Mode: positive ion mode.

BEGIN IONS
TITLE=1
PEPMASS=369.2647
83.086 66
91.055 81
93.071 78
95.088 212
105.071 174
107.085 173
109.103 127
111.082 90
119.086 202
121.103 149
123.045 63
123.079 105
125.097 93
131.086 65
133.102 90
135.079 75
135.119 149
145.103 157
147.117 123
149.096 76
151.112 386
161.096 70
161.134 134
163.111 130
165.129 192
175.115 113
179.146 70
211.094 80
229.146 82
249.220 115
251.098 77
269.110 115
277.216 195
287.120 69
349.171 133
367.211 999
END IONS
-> By mass alone: 165.129 C11H17O+, 161.134 C12H17+, 147.117 C11H15+, 133.102 C10H13+, 131.086 C10H11+, 125.097 C8H13O+, 119.086 C9H11+, 105.071 C8H9+, 93.071 C7H9+, 91.055 C7H7+, 83.086 C6H11+. Retention 302 s.

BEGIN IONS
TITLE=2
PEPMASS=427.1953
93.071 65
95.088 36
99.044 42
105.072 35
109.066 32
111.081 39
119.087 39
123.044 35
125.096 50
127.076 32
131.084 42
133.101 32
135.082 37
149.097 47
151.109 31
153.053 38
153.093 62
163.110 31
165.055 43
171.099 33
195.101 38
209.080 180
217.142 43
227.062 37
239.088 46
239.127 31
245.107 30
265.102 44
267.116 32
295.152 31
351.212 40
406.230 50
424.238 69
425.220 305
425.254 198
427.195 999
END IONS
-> Mass differences fit C5H8O4 to 295.152. By mass alone: 153.093 C9H13O2+, 149.097 C10H13O+, 135.082 C9H11O+, 127.076 C7H11O2+, 109.066 C7H9O+, 93.071 C7H9+. Retention 297 s.

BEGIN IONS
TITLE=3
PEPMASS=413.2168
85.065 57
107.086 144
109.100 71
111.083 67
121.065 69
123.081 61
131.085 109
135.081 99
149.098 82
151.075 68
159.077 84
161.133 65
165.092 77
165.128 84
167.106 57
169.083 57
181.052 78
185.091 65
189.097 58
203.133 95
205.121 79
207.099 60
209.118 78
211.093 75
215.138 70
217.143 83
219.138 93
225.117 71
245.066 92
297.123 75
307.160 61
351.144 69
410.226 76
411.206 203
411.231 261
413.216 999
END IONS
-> By mass alone: 161.133 C12H17+, 159.077 C6H11N2O3+, 149.098 C10H13O+, 135.081 C9H11O+, 123.081 C8H11O+, 107.086 C8H11+. Retention 298 s.

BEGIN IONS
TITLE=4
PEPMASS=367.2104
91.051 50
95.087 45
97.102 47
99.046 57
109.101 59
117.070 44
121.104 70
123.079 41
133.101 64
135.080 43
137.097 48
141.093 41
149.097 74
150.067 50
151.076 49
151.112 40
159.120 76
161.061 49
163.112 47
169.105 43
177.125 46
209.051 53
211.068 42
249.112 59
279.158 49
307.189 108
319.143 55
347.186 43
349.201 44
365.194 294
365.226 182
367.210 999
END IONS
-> The ion is C18H32NaO6+. This scan alone may not settle the call. Retention 300 s.

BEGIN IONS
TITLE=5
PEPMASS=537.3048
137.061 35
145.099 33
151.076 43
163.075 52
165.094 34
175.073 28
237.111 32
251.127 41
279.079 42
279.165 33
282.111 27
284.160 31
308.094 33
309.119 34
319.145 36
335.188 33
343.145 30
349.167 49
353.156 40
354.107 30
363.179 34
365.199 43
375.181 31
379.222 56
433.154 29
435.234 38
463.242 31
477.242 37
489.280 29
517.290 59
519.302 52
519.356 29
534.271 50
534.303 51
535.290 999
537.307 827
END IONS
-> Ion formula probably C27H46NaO9+. Retention 293 s.

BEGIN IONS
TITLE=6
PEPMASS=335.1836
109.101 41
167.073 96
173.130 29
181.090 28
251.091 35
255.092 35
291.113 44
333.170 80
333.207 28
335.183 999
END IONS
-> C17H28NaO5+; most likely C17H28O5 as [M+Na]+. No structure assigned. Retention 297 s.

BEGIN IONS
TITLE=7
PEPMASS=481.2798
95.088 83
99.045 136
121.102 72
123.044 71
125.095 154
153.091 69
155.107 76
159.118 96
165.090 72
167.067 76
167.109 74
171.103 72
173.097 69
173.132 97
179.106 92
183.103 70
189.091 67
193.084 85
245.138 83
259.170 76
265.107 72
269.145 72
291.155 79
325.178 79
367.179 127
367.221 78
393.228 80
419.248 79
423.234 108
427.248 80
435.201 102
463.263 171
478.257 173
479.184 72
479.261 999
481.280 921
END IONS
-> Ion formula probably C26H41O8+. This scan alone may not settle the call. Retention 293 s.

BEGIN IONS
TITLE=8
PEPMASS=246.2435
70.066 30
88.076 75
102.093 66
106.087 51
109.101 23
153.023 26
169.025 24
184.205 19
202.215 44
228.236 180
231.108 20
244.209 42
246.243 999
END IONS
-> The ion is C14H32NO2+. This scan alone may not settle the call. Retention 305 s.

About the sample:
Organism: Homo sapiens
Acquired on: maXis
Study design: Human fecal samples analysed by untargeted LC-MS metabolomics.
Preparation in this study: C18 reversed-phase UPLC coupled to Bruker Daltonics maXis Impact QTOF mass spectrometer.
This injection: method: C18 reversed-phase UPLC, Bruker maXis Impact QTOF; material: feces
Data set: ONR - Human- QTOF
